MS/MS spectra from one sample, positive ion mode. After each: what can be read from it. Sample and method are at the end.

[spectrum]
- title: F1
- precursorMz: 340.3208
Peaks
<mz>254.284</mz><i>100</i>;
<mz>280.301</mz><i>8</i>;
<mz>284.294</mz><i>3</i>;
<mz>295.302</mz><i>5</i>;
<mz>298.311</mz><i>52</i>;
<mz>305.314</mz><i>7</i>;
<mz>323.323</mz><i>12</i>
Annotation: Neutral losses: C2H2O to 298.311. Ranked ion formulas (unconfirmed): C21H42NO2+ 0.83. If right, neutral C21H41NO2, [M+H]+. Under C21H42NO2+: fragment formulas: 298.311 C19H40NO+, 280.301 C19H38N+, 254.284 C17H36N+. Retention time: 275 s.

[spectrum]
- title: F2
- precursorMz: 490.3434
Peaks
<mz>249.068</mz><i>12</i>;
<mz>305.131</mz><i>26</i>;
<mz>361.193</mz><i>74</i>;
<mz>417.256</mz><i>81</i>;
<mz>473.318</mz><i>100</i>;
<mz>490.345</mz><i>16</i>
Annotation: Ion formula probably C29H49NO3P+. Estimated probability 0.78. Retention time: 276 s.
Fragment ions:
- 305.131 C17H22O3P+
- 361.193 C21H30O3P+
- 417.256 C25H38O3P+
- 473.318 C29H46O3P+
- 490.345 precursor
Ranked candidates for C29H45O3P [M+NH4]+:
- bis(2,4-ditert-butylphenyl) methyl phosphite, COP(Oc1ccc(C(C)(C)C)cc1C(C)(C)C)Oc1ccc(C(C)(C)C)cc1C(C)(C)C 30%
- CC(C)(C)c1ccc(OP(C)(=O)Oc2ccc(C(C)(C)C)cc2C(C)(C)C)c(C(C)(C)C)c1 11%
- other 59%

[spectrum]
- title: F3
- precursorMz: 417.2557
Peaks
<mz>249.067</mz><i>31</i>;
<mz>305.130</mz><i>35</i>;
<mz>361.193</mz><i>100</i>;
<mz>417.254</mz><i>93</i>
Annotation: C25H38O3P+; most likely C25H37O3P as [M+H]+. No structure assigned. Estimated probability 0.90. Retention time: 278 s.
Fragment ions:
- 249.067 C13H14O3P+
- 305.130 C17H22O3P+
- 361.193 C21H30O3P+
- 417.254 precursor
Ranked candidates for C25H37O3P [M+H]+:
- CC(C)(C)c1ccc(OP(C)(=O)Oc2ccc(C(C)(C)C)cc2C(C)(C)C)cc1 (in silico) 8%
- Cc1ccc(OP(O)Oc2ccc(C(C)(C)C)cc2C(C)(C)C)c(C(C)(C)C)c1 5%
- Cc1cc(C(C)(C)C)ccc1OP(O)Oc1ccc(C(C)(C)C)cc1C(C)(C)C 4%
- other 83%

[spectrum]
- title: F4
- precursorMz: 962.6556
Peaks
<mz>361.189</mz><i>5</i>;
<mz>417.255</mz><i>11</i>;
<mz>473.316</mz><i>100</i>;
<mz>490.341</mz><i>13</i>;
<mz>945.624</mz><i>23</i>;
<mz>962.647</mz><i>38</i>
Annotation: Ion formula probably C58H94NO6P2+. Likely class: Benzene and substituted derivatives. This ion alone may not settle the call. Estimated probability 0.74. Retention time: 279 s.
Fragment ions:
- 361.189 C14H35O6P2+
- 945.624 C58H91O6P2+
- 962.647 precursor

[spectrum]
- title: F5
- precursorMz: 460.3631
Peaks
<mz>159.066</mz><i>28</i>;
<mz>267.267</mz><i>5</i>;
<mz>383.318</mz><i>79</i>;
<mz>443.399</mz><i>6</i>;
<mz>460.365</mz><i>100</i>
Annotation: The ion is C25H50NO6+. Retention time: 283 s.

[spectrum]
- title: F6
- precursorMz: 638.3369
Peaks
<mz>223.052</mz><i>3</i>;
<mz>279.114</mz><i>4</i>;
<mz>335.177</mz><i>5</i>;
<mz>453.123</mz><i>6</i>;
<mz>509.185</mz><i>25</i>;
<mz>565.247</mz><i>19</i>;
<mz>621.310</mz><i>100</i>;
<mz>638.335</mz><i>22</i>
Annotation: Ion formula probably C33H54NO7P2+. Estimated probability 0.59. Retention time: 284 s.
Fragment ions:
- 453.123 C21H27O7P2+
- 509.185 C25H35O7P2+
- 565.247 C29H43O7P2+
- 621.310 C33H51O7P2+
- 638.335 precursor
Ranked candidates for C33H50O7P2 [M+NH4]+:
- CC(C)(C)c1ccc(OP2OCC3(CO2)COP(=O)(Oc2ccc(C(C)(C)C)cc2C(C)(C)C)OC3)c(C(C)(C)C)c1 39%
- other 61%

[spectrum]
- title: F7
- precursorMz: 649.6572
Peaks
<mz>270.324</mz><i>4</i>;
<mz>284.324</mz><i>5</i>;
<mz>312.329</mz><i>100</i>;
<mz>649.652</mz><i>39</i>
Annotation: Ion formula probably C42H85N2O2+. This scan alone may not settle the call. Retention time: 284 s.

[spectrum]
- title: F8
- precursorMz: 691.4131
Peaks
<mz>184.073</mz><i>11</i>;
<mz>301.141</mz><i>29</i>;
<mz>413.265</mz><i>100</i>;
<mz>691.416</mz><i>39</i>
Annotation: Ion formula probably C40H60NaO8+. This scan alone may not settle the call. Estimated probability 0.64. Retention time: 287 s.
Fragment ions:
- 184.073 C9H12O4+•
- 413.265 C24H38NaO4+
- 691.416 precursor

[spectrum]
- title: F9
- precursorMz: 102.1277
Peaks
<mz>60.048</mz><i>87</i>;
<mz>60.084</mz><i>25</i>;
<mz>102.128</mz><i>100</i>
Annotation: Ion formula probably C6H16N+. Retention time: 288 s.

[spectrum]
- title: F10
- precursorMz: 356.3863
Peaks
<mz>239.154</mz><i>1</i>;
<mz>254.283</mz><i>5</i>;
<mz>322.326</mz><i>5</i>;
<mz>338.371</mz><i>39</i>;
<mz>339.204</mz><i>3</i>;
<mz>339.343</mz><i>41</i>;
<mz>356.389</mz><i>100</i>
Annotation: Ion formula probably C23H50NO+. This scan alone may not settle the call. Retention time: 288 s.

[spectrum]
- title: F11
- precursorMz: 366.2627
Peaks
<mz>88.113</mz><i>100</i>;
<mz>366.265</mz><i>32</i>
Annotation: Ion formula probably C21H36NO4+. This scan alone may not settle the call. Retention time: 289 s.

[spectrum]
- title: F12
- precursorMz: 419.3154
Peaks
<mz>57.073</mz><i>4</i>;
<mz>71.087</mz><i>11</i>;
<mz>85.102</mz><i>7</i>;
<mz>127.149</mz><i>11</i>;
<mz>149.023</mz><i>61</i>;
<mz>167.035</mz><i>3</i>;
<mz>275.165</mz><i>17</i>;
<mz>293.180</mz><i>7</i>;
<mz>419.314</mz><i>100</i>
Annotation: Likely Diisononyl phthalate, CC(C)CCCCCCOC(=O)c1ccccc1C(=O)OCCCCCCC(C)C or a close isomer (C26H42O4, [M+H]+). Estimated probability 0.76. Retention time: 289 s.
Fragment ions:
- 85.102 C6H13+
- 127.149 C9H19+
- 149.023 C8H5O3+
- 275.165 C17H23O3+
- 419.314 precursor
Ranked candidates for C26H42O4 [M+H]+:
- Diisononyl phthalate, CC(C)CCCCCCOC(=O)c1ccccc1C(=O)OCCCCCCC(C)C 76%
- Bis(3,5,5-trimethylhexyl) phthalate, CC(CCOC(=O)c1ccccc1C(=O)OCCC(C)CC(C)(C)C)CC(C)(C)C 8%
- other 16%

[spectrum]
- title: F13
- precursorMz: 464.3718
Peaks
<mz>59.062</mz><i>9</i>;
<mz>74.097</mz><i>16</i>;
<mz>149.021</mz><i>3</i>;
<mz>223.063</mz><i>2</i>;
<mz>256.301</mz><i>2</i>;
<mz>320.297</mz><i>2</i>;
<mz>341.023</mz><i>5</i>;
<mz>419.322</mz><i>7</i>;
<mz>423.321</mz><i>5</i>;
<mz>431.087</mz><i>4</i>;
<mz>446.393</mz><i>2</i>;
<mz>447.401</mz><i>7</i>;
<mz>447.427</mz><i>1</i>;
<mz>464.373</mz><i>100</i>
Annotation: Ion formula probably C28H50NO4+. This scan alone may not settle the call. Retention time: 289 s.

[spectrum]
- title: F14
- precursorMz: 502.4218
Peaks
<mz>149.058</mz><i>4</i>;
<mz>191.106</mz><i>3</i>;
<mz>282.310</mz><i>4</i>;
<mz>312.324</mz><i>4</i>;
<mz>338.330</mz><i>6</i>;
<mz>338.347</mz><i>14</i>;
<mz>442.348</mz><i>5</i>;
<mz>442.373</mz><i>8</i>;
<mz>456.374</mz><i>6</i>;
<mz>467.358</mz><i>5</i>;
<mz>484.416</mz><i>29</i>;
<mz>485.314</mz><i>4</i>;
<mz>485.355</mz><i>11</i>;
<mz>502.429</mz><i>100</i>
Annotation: Ion formula probably C32H56NO3+. This scan alone may not settle the call. Retention time: 289 s.

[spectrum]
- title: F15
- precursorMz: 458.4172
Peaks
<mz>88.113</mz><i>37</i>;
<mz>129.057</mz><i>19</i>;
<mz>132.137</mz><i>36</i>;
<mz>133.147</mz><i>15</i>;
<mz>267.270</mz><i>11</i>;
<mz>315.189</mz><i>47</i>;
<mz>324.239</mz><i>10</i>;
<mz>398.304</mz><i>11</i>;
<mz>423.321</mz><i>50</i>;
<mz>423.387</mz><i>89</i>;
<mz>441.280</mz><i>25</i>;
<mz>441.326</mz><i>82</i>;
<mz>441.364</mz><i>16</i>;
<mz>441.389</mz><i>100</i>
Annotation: Ion formula probably C27H56NO4+. This scan alone may not settle the call. Retention time: 291 s.

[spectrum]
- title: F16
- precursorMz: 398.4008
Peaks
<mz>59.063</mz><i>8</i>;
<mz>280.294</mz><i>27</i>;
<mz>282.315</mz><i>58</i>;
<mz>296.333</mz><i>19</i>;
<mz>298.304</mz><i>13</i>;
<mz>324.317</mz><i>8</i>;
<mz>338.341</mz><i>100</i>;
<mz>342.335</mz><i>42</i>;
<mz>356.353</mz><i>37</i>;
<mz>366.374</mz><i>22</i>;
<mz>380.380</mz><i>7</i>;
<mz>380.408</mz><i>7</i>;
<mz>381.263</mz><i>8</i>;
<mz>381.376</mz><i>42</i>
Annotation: Neutral losses: NH3 to 381.376, CH4O to 366.374, C3H6 to 356.353. Ranked ion formulas (unconfirmed): C25H52NO2+ 0.74. If right, neutral C25H51NO2, [M+H]+. Under C25H52NO2+: peaks explained: 366.374 C24H48NO+, 356.353 C22H46NO2+, 342.335 C21H44NO2+, 338.341 C22H44NO+, 282.315 C19H40N+. Retention time: 294 s.

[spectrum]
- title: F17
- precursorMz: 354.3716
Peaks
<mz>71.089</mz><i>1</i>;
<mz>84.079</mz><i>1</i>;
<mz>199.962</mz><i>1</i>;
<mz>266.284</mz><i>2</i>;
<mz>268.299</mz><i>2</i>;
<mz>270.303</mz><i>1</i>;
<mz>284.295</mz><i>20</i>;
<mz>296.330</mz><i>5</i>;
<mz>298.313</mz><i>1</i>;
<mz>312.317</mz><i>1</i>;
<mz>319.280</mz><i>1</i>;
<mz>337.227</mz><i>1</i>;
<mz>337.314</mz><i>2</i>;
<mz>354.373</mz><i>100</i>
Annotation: C23H48NO+; most likely C23H47NO as [M+H]+. No structure assigned. This scan alone may not settle the call. Estimated probability 0.80. Retention time: 296 s.
Fragment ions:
- 266.284 C18H36N+
- 268.299 C18H38N+
- 284.295 C18H38NO+
- 296.330 C20H42N+
- 354.373 precursor
Ranked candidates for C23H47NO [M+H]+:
- N-(3-methylbutyl)octadecanamide, CCCCCCCCCCCCCCCCCC(=O)NCCC(C)C 18%
- amylamine-C18:0, CCCCCCCCCCCCCCCCCC(=O)NCCCCC 3%
- other 79%

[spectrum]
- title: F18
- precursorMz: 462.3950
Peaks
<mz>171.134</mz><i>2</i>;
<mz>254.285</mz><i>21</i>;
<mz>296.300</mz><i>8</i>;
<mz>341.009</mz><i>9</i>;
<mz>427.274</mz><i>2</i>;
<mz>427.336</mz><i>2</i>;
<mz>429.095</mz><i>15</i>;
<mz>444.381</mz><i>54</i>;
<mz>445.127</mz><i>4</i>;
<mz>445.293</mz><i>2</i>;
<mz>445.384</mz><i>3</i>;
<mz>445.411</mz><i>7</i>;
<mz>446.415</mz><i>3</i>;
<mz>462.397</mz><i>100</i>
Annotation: Ranked ion formulas (unconfirmed): C29H52NO3+ 0.80. If right, neutral C29H51NO3, [M+H]+. Under C29H52NO3+: main product ions: 444.381 C29H50NO2+, 254.285 C17H36N+. Retention time: 296 s.

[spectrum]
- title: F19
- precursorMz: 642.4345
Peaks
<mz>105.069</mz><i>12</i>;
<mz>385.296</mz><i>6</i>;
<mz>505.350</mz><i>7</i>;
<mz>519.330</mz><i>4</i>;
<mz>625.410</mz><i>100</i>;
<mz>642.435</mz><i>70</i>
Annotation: Ion formula probably C38H60NO7+. Estimated probability 0.51. Retention time: 297 s.
Fragment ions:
- 105.069 C8H9+
- 385.296 C22H41O5+
- 505.350 C30H49O6+
- 625.410 C38H57O7+
- 642.435 precursor
Ranked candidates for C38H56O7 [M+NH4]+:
- CCCCCCCCCCCCCCCC(=O)OCC(O)C1OC(c2ccc(C)cc2)OC2COC(c3ccc(C)cc3)OC21 (in silico) 10%
- other 90%

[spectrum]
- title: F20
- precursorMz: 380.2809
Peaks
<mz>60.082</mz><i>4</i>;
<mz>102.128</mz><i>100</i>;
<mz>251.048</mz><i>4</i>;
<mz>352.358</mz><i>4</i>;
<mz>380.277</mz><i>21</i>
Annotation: By mass alone: 102.128 C6H16N+. Ranked ion formulas (unconfirmed): C22H38NO4+ 0.09. Retention time: 299 s.

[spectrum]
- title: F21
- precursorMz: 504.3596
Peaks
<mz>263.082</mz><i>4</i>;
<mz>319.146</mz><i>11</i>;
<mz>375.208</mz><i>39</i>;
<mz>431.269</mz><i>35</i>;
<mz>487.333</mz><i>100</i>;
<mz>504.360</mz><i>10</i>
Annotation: Ion formula probably C30H51NO3P+. This ion alone may not settle the call. Estimated probability 0.89. Retention time: 299 s.
Fragment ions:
- 319.146 C18H24O3P+
- 375.208 C22H32O3P+
- 431.269 C26H40O3P+
- 487.333 C30H48O3P+
- 504.360 precursor

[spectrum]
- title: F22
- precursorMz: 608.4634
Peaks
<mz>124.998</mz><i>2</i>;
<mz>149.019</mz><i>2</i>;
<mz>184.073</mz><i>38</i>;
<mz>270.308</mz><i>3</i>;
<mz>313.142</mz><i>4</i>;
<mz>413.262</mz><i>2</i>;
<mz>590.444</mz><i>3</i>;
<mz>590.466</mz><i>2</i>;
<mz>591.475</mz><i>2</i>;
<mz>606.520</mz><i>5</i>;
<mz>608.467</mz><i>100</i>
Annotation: A weak lead: LPC 24:0, C32H66NO7P, [M+H]+. Estimated probability 0.53. Retention time: 300 s.
Fragment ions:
- 184.073 C5H15NO4P+
- 608.467 precursor

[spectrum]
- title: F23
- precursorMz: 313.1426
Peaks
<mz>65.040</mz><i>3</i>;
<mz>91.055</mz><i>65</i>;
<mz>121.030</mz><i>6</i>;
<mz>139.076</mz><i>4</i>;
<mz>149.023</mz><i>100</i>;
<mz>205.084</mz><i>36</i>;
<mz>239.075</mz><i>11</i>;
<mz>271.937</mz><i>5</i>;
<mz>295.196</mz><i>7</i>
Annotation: Likely Benzyl butyl phthalate, CCCCOC(=O)c1ccccc1C(=O)OCc1ccccc1 or a close isomer (C19H20O4, [M+H]+). This scan alone may not settle the call. Estimated probability 0.80. Retention time: 301 s.
Fragment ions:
- 91.055 C7H7+
- 149.023 C8H5O3+
Ranked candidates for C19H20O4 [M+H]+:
- Benzyl butyl phthalate, CCCCOC(=O)c1ccccc1C(=O)OCc1ccccc1 80%
- other 20%

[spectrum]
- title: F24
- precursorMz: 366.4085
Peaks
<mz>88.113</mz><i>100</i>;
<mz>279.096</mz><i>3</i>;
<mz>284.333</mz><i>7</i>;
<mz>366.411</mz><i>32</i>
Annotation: Ion formula probably C25H52N+. Estimated probability 0.59. Retention time: 301 s.
Fragment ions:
- 88.113 C5H14N+
- 366.411 precursor

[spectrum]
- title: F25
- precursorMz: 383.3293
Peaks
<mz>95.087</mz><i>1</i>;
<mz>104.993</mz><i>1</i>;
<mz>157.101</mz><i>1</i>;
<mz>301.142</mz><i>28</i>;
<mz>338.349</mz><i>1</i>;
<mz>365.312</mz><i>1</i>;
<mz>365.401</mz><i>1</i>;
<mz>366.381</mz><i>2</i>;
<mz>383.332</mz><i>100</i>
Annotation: Ion formula probably C27H43O+. This spectrum alone may not be enough to confirm it. Retention time: 302 s.

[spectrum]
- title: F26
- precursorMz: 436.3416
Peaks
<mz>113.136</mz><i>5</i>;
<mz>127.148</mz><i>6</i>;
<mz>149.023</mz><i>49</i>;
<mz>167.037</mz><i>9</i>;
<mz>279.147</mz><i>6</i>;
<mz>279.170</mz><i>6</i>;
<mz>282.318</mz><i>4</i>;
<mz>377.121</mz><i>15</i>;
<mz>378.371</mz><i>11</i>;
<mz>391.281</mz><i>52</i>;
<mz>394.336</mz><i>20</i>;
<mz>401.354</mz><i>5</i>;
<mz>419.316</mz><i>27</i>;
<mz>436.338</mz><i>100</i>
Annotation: Neutral losses: NH3 to 419.316. By mass alone: 127.148 C9H19+. Retention time: 302 s.

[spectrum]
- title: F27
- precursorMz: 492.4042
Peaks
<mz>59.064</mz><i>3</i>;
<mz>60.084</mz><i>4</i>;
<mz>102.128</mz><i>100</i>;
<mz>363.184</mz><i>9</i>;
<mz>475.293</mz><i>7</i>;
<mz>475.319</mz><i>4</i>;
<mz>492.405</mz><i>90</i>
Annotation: Ion formula probably C30H54NO4+. This scan alone may not settle the call. Estimated probability 0.80. Retention time: 302 s.

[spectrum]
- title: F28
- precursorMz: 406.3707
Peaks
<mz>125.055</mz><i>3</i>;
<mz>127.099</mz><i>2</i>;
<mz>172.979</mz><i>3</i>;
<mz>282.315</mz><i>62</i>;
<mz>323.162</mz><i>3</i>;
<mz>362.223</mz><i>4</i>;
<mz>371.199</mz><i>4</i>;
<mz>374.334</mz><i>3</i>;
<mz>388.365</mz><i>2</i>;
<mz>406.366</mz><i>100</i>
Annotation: C26H48NO2+; most likely C26H47NO2 as [M+H]+. No structure assigned. This scan alone may not settle the call. Estimated probability 0.81. Retention time: 304 s.
Fragment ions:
- 282.315 C19H40N+
- 406.366 precursor

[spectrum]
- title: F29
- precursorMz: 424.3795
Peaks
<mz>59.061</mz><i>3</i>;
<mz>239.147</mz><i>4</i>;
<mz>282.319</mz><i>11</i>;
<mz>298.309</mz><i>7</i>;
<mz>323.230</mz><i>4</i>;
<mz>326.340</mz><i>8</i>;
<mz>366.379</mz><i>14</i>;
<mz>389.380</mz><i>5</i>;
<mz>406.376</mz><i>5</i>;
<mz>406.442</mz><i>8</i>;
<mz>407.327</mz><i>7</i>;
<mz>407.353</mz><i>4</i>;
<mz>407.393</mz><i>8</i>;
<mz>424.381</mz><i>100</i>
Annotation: Ion formula probably C26H50NO3+. This scan alone may not settle the call. Retention time: 304 s.

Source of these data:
Source: Mus musculus
Time: 24 weeks of age
Treatment: high-fat diet
Material: dorsal root ganglia
Strain: C57BL/6
Study: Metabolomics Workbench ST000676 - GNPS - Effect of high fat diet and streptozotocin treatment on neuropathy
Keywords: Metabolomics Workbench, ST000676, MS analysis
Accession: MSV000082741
